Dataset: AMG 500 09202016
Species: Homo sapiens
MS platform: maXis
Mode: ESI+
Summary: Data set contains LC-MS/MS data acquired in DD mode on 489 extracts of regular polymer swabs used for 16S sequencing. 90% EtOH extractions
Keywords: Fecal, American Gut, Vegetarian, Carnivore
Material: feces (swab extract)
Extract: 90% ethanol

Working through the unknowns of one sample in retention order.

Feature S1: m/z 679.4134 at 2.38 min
    79.056 : 836
    83.050 : 975
    89.060 : 10000 "C4H9O2+ from *CCOCCO"
    107.069 : 2158
    131.068 : 812
    133.086 : 10000 "C6H13O3+ from *CCOCCOCCO"
    134.088 : 1392
    135.100 : 1252
    177.108 : 3782
    197.091 : 1114
    219.124 : 1021
    239.147 : 1322
    265.170 : 1044
    281.162 : 765
    283.169 : 812 "C19H23O2+"
    309.097 : 928 "C15H17O7+"
    355.188 : 765 "C22H27O4+"
    356.159 : 812
    368.146 : 928
    377.089 : 1252
    380.005 : 836
    398.243 : 765
    485.303 : 812
    584.008 : 836
    612.332 : 812
    645.173 : 859
    670.727 : 765
    679.410 : 2042 "C30H63O16+ (precursor)"
[M+H]+ of C30H62O16, probably HO-PEG15-OH, OCCOCCOCCOCCOCCOCCOCCOCCOCCOCCOCCOCCOCCOCCOCCO. This scan alone may not settle the call. (p = 0.77).
Structure candidates for C30H62O16 [M+H]+, most likely first: HO-PEG15-OH, OCCOCCOCCOCCOCCOCCOCCOCCOCCOCCOCCOCCOCCOCCOCCO 0.77; not listed 0.23

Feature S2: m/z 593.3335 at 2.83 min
    136.076 : 500 "C8H10NO+"
    164.071 : 676
    180.101 : 307
    196.100 : 326
    210.113 : 315
    211.123 : 1301 "C14H15N2+"
    212.128 : 376
    223.123 : 253
    224.132 : 380
    225.139 : 844 "C15H17N2+"
    239.155 : 378
    265.134 : 344
    269.129 : 598
    270.133 : 274
    271.145 : 385
    283.145 : 447 "C17H19N2O2+"
    285.160 : 958 "C17H21N2O2+"
    286.163 : 244
    343.165 : 10000 "C19H23N2O4+"
    344.171 : 4419
    345.175 : 1208
    466.233 : 513 "C26H32N3O5+"
    467.239 : 537
    468.247 : 709 "C26H34N3O5+"
    469.257 : 795 "C28H37O6+"
    470.268 : 260
    591.319 : 6226
    593.334 : 8374 "C33H45N4O6+ (precursor)"
C33H45N4O6+; most likely C33H44N4O6 as [M+H]+. No structure assigned. Likely class: Tetrapyrroles and derivatives. (p = 0.83).
Structure candidates for C33H44N4O6 [M+H]+, most likely first: CCC1=C(C)C(=O)NC1CC1=NC(=Cc2[nH]c(CC3NC(=O)C(CC)C3C)c(C)c2CCC(=O)O)C(CCC(=O)O)=C1C (in silico) 0.12; CCC=C(C)C(Cc1[nH]c(C=C2N=C(CC3NC(=O)C(C)=C3CC)C(C)=C2CCC(=O)O)c(CCC(=O)O)c1C)NC=O 0.04; not listed 0.84

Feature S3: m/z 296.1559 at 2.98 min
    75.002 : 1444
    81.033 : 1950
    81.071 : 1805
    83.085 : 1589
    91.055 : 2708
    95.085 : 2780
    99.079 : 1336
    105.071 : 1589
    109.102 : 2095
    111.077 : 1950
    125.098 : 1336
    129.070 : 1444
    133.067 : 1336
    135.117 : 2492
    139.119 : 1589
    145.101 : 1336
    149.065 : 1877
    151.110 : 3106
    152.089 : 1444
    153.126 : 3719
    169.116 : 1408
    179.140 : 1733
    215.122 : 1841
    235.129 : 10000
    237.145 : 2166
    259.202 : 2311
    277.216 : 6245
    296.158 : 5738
Low-mass fragments fit 83.085 C6H11+, 81.033 C5H5O+.

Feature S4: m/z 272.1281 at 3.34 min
    95.084 : 615
    98.070 : 687
    107.084 : 470
    113.075 : 452
    115.053 : 3147 "C9H7+"
    115.136 : 687
    135.043 : 5117 "C8H7O2+"
    136.048 : 796
    137.077 : 1013
    143.048 : 2913 "C10H7O+"
    147.045 : 615 "C9H7O2+"
    153.119 : 524
    161.141 : 506
    171.044 : 1483 "C11H7O2+"
    171.076 : 796
    173.057 : 1609
    177.169 : 615
    186.094 : 687
    191.073 : 434
    201.054 : 6421 "C12H9O3+ (loss of C4H9N)"
    202.060 : 1483
    213.113 : 434
    231.147 : 651
    235.200 : 723
    237.164 : 579
    253.142 : 669
    255.144 : 597
    272.127 : 10000 "C16H18NO3+ (precursor)"
Composition C16H18NO3+; not identified further. This scan alone may not settle the call. (p = 0.98)

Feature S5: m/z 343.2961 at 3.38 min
    81.066 : 130
    83.044 : 157
    88.953 : 130
    89.058 : 162
    95.084 : 704
    109.101 : 171
    123.024 : 181
    126.013 : 148
    133.997 : 194
    134.108 : 204
    147.115 : 167
    159.115 : 162
    183.174 : 380
    185.131 : 144
    221.153 : 134
    223.170 : 134
    224.087 : 148
    239.170 : 194
    240.172 : 148
    240.232 : 10000 "C15H30NO+"
    241.236 : 2177
    253.177 : 157
    267.270 : 134
    305.249 : 157
    318.168 : 310
    319.176 : 199
    341.130 : 134
    341.207 : 194
Composition C19H39N2O3+; not identified further. Likely class: Carboxylic acids and derivatives. This scan alone may not settle the call. (p = 0.97)

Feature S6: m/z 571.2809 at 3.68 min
    81.072 : 659
    86.914 : 649
    99.059 : 465
    115.052 : 901
    135.043 : 2141 "C8H7O2+"
    137.092 : 552 "C4H13N2O3+"
    173.061 : 426
    173.133 : 630 "C13H17+"
    175.112 : 446 "C12H15O+"
    187.095 : 514 "C9H15O4+"
    191.107 : 591 "C12H15O2+"
    191.180 : 417 "C14H23+"
    201.055 : 4399 "C12H9O3+"
    202.059 : 950
    255.064 : 610 "C15H11O4+"
    256.174 : 494
    269.222 : 572 "C15H29N2O2+"
    273.188 : 872
    274.188 : 620
    286.100 : 581
    286.142 : 10000 "C17H20NO3+"
    287.146 : 1656
    299.163 : 543 "C19H23O3+"
    333.206 : 872 "C20H29O4+"
    391.315 : 504
    449.236 : 426
    569.287 : 1454
    569.336 : 1143
Ion formula probably C34H39N2O6+. (p = 0.89)

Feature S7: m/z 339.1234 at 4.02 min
    81.069 : 780
    83.086 : 450 "C6H11+"
    107.049 : 600 "C7H7O+"
    117.034 : 870 "C8H5O+"
    119.050 : 3081 "C8H7O+ from *C=Cc1ccc(O)cc1"
    131.051 : 1010
    136.054 : 560
    137.058 : 480
    145.029 : 4951
    147.044 : 10000 "C9H7O2+ coumaroyl acylium"
    149.060 : 1010 "C9H9O2+"
    151.081 : 820
    161.059 : 650 "C10H9O2+ from *CC(=O)C=Cc1ccc(O)cc1"
    165.067 : 740
    177.055 : 5620
    178.062 : 540
    189.057 : 590
    195.078 : 1780
    219.057 : 800
    219.081 : 520 "C16H11O+"
    223.075 : 1591 "C15H11O2+"
    255.101 : 6270 "C16H15O3+ (loss of C4H4O2)"
    256.101 : 930
    269.130 : 520
    337.105 : 6689
    337.176 : 580
    337.241 : 550
    339.123 : 5020 "C20H19O5+ (precursor)"
[M+H]+ of C20H18O5, probably Demethoxycurcumin, COc1cc(C=CC(=O)CC(=O)C=Cc2ccc(O)cc2)ccc1O. Likely class: Diarylheptanoids. This scan alone may not settle the call. (p = 0.85).
Structure candidates for C20H18O5 [M+H]+, most likely first: Demethoxycurcumin, COc1cc(C=CC(=O)CC(=O)C=Cc2ccc(O)cc2)ccc1O 0.85; not listed 0.15

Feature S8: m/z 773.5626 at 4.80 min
    85.101 : 1794 "C6H13+"
    87.045 : 1387
    89.060 : 10000 "C4H9O2+"
    99.118 : 864
    107.070 : 548 "C4H11O3+"
    113.132 : 730 "C8H17+"
    117.092 : 953 "C6H13O2+"
    118.094 : 478
    127.150 : 523
    133.086 : 8022 "C6H13O3+"
    134.088 : 618
    161.116 : 762
    175.095 : 516
    177.112 : 4856 "C8H17O4+"
    178.116 : 545
    183.210 : 2317 "C13H27+"
    184.212 : 472
    221.139 : 1727 "C10H21O5+"
    227.240 : 567
    265.168 : 599
    271.263 : 2324 "C17H35O2+"
    315.290 : 2991 "C19H39O3+"
    353.218 : 612
    397.243 : 670 "C18H37O9+"
    591.364 : 1087
    769.490 : 551
    770.471 : 465
    773.562 : 2292 "C39H81O14+ (precursor)"
Ion formula probably C39H81O14+. This ion alone may not settle the call. (p = 0.75)

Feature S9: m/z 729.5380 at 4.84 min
    83.084 : 661
    85.101 : 1763 "C6H13+"
    87.044 : 783 "C4H7O2+"
    89.060 : 10000 "C4H9O2+"
    95.085 : 527 "C7H11+"
    97.101 : 968 "C7H13+"
    109.103 : 653
    117.092 : 1133
    127.151 : 590
    133.085 : 9233 "C6H13O3+"
    147.117 : 1133 "C11H15+"
    175.099 : 807
    177.112 : 6089 "C8H17O4+"
    178.114 : 787
    183.215 : 944
    221.139 : 1771
    227.238 : 992
    265.164 : 1425 "C12H25O6+"
    271.262 : 1833 "C17H35O2+"
    311.270 : 685
    315.289 : 1578 "C19H39O3+"
    371.296 : 964
    375.250 : 1472
    376.257 : 527
    547.334 : 511 "C24H51O13+"
    726.383 : 1102
    727.396 : 590
    729.534 : 1326 "C37H77O13+ (precursor)"
C37H77O13+; most likely C37H76O13 as [M+H]+. No structure assigned. Likely class: Organooxygen compounds. (p = 0.89).
Structure candidates for C37H76O13 [M+H]+, most likely first: CCCCCCCCCCCCCOCCOCCOCCOCCOCCOCCOCCOCCOCCOCCOCCOCCO 0.31; CC(C)CCCCCCCCCCOCCOCCOCCOCCOCCOCCOCCOCCOCCOCCOCCOCCO 0.06; CCCCCCC(CCCCC)COCCOCCOCCOCCOCCOCCOCCOCCOCCOCCOCCOCCO 0.05; CCCCCCCC(CCCCC)OCCOCCOCCOCCOCCOCCOCCOCCOCCOCCOCCOCCO 0.04; not listed 0.54

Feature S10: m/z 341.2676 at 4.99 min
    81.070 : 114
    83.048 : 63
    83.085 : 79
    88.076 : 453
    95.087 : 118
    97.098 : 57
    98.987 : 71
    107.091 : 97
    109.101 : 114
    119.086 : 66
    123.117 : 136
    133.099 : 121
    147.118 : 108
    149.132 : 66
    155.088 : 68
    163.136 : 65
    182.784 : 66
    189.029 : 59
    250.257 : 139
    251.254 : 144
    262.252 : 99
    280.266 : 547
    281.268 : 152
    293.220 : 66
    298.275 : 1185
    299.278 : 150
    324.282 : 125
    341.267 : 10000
Low-mass fragments fit 149.132 C11H17+, 123.117 C9H15+, 119.086 C9H11+, 109.101 C8H13+, 88.076 C4H10NO+, 81.070 C6H9+.

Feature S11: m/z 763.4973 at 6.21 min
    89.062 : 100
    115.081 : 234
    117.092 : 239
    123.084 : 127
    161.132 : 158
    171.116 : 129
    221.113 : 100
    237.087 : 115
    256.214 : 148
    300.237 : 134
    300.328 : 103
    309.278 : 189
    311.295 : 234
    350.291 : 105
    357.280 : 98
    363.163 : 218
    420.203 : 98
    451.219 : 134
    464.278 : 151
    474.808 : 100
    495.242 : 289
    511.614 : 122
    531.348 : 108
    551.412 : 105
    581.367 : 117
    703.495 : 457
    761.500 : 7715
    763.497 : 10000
Composition C38H76KO12+; not identified further. This ion alone may not settle the call.

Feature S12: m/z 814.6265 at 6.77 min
    89.059 : 792 "C4H9O2+"
    107.082 : 117
    119.085 : 183
    123.118 : 187
    131.082 : 168
    133.085 : 587 "C6H13O3+"
    146.103 : 113
    159.117 : 134
    171.116 : 155
    177.114 : 245
    283.176 : 238
    339.326 : 10000 "C22H43O2+"
    340.329 : 1530
    341.335 : 289
    342.333 : 170
    383.341 : 126
    397.382 : 136
    471.402 : 392
    472.351 : 164
    507.279 : 206
    797.600 : 1015 "C42H85O13+ (loss of NH3)"
    798.607 : 551
    810.492 : 140
    811.485 : 117
    811.558 : 128
    812.541 : 392
    812.658 : 217
    814.628 : 3296 "C42H88NO13+ (precursor)"
C42H88NO13+; most likely C42H84O13 as [M+NH4]+. No structure assigned. (p = 0.81).
Structure candidates for C42H84O13 [M+NH4]+, most likely first: CCCCCCCCCCCCCCCCCCCC(=O)OCCOCCOCCOCCOCCOCCOCCOCCOCCOCCOCCO (in silico) 0.19; not listed 0.81

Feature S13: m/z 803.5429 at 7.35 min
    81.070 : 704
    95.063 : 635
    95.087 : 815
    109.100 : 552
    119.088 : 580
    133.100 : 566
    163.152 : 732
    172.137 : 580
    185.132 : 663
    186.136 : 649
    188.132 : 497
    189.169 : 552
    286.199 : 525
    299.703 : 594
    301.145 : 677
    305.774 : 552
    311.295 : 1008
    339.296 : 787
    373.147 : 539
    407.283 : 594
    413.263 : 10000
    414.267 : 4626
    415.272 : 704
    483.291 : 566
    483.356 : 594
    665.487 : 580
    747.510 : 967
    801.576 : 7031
Composition C48H76NaO8+; not identified further.

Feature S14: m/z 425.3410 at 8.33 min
    81.069 : 1537 "C6H9+"
    91.054 : 675 "C7H7+"
    95.084 : 2146 "C7H11+"
    97.099 : 534
    109.100 : 1490 "C8H13+"
    122.075 : 553
    123.117 : 572 "C9H15+"
    129.068 : 534
    135.120 : 675
    139.074 : 684
    147.114 : 628
    149.132 : 656 "C11H17+"
    159.119 : 656
    163.111 : 1322 "C11H15O+"
    163.146 : 581
    165.091 : 10000 "C10H13O2+"
    177.092 : 1584
    177.131 : 731
    190.097 : 703
    191.107 : 919 "C12H15O2+"
    205.122 : 2812 "C13H17O2+"
    205.193 : 675
    219.139 : 647
    231.141 : 872
    233.152 : 900
    423.325 : 1059
    423.365 : 1818
    425.344 : 787 "C29H45O2+ (precursor)"
C29H45O2+; most likely C29H44O2 as [M+H]+. No structure assigned. Likely class: Prenol lipids. (p = 0.89).
Structure candidates for C29H44O2 [M+H]+, most likely first: alpha-Tocotrienol, CC(C)=CCCC(C)=CCCC(C)=CCCC1(C)CCc2c(C)c(O)c(C)c(C)c2O1 0.47; C=C(C)CCCC(C)=CCCC(C)=CCCC1(C)CCc2c(C)c(O)c(C)c(C)c2O1 0.10; CCc1c(O)cc(C)c2c1CCC(C)(CCC=C(C)CCC=C(C)CCC=C(C)C)O2 0.08; COc1cc2c(c(C)c1C)OC(C)(CCC=C(C)CCC=C(C)CCC=C(C)C)CC2 0.03; not listed 0.32
